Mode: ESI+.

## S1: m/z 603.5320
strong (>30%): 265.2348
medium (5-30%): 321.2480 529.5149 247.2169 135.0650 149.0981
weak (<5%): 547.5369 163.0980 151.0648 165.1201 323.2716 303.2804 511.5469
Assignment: Ion formula C39H71O4+; adduct and structure open. A better scan would help confirm this. Some main peaks are unassigned, so the spectrum may be mixed. Observed at 44.7 min.

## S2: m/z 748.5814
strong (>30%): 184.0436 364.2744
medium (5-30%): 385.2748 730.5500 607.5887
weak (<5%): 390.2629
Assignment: Candidate ion formulas, none certain: C41H83NO8P+ (score 0.68, explains 87%). If right, neutral C41H82NO8P, [M+H]+. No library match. Observed at 44.8 min.

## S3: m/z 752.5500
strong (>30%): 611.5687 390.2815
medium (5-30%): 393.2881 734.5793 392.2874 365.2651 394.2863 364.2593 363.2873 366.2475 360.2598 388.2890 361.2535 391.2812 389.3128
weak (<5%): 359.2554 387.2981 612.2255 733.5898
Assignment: Best ion formula, uncertain: C43H77NO7P+. The selected precursor is its M+2 isotope peak. Observed at 45.1 min.

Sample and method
Source: Homo sapiens
Instrument: LTQ Orbitrap Velos
Preparation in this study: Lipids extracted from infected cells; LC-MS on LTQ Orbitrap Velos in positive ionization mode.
Dose: MOI 5
Time: 72 h post-infection
Material: cells
Treatment: icSARS-CoV infection
Strain: 2B4
Method: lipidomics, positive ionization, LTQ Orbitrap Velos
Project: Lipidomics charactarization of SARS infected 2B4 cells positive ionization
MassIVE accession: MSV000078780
